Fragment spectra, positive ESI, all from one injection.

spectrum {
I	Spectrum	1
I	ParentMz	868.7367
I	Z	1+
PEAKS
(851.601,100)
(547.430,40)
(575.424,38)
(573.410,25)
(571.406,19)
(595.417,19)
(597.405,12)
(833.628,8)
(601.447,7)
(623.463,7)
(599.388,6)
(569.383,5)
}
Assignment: Tentative composition C55H98NO6+. Much of the strong signal is not assigned to this ion. RT 26.5 min.

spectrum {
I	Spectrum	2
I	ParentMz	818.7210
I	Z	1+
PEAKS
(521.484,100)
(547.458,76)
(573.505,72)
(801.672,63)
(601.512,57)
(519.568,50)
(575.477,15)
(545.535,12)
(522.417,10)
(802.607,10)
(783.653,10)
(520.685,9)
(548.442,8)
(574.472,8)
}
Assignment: Ion formula C51H96NO6+; adduct and structure open. RT 26.6 min.

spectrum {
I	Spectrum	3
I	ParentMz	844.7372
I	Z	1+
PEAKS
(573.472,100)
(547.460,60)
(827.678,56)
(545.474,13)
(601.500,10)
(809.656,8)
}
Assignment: Ion formula C53H98NO6+; adduct and structure open. RT 26.6 min.

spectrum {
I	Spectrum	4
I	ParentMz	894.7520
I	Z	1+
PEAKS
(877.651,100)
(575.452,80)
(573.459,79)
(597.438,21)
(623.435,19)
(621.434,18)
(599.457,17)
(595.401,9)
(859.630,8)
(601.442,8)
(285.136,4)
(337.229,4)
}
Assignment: Tentative composition C57H100NO6+. Much of the strong signal is not assigned to this ion. RT 26.6 min.

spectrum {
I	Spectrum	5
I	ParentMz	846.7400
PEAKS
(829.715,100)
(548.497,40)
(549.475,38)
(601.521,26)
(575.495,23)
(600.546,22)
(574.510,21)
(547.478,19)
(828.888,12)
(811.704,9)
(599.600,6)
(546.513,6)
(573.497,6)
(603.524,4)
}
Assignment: Tentative composition C53H98NO6+. The selected precursor is its M+2 isotope peak. RT 26.7 min.

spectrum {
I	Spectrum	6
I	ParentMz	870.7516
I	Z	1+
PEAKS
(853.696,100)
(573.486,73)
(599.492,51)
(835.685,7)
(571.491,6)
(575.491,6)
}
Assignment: Ion formula C55H100NO6+; adduct and structure open. RT 26.7 min.
Peaks:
- 571.491 = C34H67O6+
- 573.486 = C37H65O4+
- 599.492 = C38H65NO4+•

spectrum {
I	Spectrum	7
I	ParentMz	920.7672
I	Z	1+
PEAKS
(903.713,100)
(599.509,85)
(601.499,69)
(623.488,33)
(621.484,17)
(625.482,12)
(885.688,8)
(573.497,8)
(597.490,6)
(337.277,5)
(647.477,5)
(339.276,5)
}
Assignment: Ion formula C59H102NO6+; adduct and structure open. RT 26.7 min.

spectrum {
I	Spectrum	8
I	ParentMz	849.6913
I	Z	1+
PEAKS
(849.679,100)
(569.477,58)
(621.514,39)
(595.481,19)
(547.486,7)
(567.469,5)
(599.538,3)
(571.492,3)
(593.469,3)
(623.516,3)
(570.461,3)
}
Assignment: Tentative composition C53H94NaO6+. RT 26.7 min.
Peaks:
- 569.477 = C34H65O6+
- 571.492 = C34H67O6+

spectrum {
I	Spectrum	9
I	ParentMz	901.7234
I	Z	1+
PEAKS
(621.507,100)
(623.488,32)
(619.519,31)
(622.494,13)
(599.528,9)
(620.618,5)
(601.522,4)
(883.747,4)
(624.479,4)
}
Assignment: C57H98NaO6+; most likely C57H98O6 as [M+Na]+. No structure assigned. This scan alone may not settle the call. RT 26.8 min.

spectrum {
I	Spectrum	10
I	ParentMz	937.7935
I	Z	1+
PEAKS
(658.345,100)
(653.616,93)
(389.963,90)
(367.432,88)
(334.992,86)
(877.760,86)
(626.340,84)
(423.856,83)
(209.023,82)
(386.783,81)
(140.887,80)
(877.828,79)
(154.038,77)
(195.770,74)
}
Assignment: Ion formula C59H105N2O6+; adduct and structure open. Another ion of the same compound would help confirm this. RT 26.8 min.

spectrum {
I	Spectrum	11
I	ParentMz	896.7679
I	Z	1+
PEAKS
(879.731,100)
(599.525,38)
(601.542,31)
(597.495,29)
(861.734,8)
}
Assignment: Ion formula C57H102NO6+; adduct and structure open. RT 26.9 min.

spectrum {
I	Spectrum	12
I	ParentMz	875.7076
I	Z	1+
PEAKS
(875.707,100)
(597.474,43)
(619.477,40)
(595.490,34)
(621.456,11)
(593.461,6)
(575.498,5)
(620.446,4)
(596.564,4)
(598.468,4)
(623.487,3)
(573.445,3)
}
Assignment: Ion formula C55H96NaO6+; adduct and structure open. This scan alone may not settle the call. RT 26.9 min.

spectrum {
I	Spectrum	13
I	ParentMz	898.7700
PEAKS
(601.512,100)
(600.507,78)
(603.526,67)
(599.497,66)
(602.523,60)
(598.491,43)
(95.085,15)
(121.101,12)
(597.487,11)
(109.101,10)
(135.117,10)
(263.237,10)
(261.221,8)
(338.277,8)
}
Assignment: Fragments with one fitting formula: 135.117 C10H15+, 121.101 C9H13+, 109.101 C8H13+, 95.085 C7H11+. Formula: undetermined. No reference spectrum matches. RT 26.9 min.

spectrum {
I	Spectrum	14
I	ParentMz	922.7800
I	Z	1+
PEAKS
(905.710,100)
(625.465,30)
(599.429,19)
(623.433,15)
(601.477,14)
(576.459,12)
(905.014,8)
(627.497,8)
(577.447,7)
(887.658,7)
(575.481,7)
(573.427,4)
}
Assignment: Tentative composition C59H104NO6+. This scan alone may not settle the call. Much of the strong signal is not assigned to this ion. RT 26.9 min.

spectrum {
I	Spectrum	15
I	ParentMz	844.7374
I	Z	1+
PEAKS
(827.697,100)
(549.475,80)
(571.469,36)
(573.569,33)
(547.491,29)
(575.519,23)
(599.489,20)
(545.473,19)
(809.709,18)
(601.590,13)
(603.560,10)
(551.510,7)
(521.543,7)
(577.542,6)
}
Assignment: Ion formula C53H98NO6+; adduct and structure open. RT 26.9 min.

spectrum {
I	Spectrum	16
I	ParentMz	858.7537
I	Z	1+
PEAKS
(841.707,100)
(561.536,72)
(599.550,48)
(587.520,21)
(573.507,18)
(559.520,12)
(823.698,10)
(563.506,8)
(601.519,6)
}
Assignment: Tentative composition C54H100NO6+. RT 26.9 min.

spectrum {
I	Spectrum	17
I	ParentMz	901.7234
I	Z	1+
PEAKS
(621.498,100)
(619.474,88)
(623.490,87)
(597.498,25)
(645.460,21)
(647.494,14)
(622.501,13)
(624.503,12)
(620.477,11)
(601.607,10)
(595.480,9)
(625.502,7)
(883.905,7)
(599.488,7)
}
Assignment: Ion formula C57H98NaO6+; adduct and structure open. This scan alone may not settle the call. RT 27.0 min.

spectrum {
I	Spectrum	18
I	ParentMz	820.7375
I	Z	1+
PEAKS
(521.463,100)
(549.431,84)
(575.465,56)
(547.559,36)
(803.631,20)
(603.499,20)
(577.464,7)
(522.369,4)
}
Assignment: Tentative composition C51H98NO6+. Much of the strong signal is not assigned to this ion. RT 27.0 min.

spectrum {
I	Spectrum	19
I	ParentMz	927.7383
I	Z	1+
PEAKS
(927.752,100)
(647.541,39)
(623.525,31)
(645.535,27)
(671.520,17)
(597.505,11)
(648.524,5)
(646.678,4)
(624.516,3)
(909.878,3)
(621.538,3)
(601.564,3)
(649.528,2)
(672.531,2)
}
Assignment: C59H100NaO6+; most likely C59H100O6 as [M+Na]+. No structure assigned. This scan alone may not settle the call. RT 27.1 min.
Peaks:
- 623.525 = C38H71O6+
- 647.541 = C44H71O3+
- 671.520 = C40H72NaO6+

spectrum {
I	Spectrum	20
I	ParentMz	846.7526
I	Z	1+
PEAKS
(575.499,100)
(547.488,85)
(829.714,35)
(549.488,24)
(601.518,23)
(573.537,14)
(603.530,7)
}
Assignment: Tentative composition C53H100NO6+. RT 27.1 min.

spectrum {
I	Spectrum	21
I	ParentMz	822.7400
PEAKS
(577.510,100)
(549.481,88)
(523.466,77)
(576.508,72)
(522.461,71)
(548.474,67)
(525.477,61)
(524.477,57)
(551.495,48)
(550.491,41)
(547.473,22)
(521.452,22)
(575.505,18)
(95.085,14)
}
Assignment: Tentative composition C51H98NO6+. The selected precursor is its M+2 isotope peak. RT 27.1 min.

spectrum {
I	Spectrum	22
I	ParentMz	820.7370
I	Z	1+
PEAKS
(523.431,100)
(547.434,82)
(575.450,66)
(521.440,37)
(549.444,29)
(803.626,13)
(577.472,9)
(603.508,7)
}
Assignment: Ion formula C51H98NO6+; adduct and structure open. This scan alone may not settle the call. RT 27.2 min.

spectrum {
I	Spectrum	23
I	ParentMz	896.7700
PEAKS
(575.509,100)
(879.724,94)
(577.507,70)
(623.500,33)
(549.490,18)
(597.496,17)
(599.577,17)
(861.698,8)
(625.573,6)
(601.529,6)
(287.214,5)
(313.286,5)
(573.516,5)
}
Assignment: Tentative composition C57H102NO6+. RT 27.2 min.
Peaks:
- 549.490 = C38H63NO+•
- 577.507 = C36H67NO4+•
- 599.577 = C41H75O2+

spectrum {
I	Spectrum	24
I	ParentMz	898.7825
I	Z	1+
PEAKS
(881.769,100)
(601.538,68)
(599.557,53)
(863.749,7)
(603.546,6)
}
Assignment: Tentative composition C57H104NO6+. RT 27.2 min.

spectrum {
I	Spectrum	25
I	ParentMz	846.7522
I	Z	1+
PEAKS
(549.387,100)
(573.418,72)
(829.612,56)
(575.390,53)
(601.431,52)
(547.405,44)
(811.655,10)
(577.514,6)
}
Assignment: Tentative composition C53H100NO6+. Much of the strong signal is not assigned to this ion. RT 27.2 min.

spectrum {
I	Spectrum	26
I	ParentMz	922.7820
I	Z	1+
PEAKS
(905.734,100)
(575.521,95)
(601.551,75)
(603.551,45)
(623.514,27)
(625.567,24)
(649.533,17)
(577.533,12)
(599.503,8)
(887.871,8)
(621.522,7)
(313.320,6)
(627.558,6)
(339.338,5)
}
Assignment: Tentative composition C59H104NO6+. RT 27.2 min.

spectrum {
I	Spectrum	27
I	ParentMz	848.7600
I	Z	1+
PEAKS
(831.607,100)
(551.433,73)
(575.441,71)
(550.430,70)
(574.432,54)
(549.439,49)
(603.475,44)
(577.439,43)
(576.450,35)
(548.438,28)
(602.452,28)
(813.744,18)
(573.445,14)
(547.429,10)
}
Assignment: Tentative composition C53H100NO6+. The selected precursor is its M+2 isotope peak. RT 27.3 min.

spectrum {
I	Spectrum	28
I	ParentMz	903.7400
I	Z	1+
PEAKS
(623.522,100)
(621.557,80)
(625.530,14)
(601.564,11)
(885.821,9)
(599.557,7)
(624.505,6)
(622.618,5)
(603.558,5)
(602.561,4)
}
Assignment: C57H100NaO6+; most likely C57H100O6 as [M+Na]+. No structure assigned. Likely class: Glycerolipids. This scan alone may not settle the call. RT 27.3 min.
Peaks:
- 621.557 = C41H74NaO2+
- 625.530 = C43H70NaO+

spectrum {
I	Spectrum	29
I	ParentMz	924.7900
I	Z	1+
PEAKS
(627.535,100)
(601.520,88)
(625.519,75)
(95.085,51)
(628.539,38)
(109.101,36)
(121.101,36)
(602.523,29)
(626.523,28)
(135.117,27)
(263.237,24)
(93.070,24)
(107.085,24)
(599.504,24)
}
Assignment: Tentative composition C59H104NO6+. RT 27.3 min.

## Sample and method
Organism: Homo sapiens
Acquired on: LTQ Velos ETD
Preparation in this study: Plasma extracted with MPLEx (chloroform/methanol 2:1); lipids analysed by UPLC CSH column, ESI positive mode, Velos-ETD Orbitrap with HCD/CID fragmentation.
Material: blood plasma
Clinical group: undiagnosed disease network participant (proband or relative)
Method: LC-MS/MS lipidomics, positive mode
Study: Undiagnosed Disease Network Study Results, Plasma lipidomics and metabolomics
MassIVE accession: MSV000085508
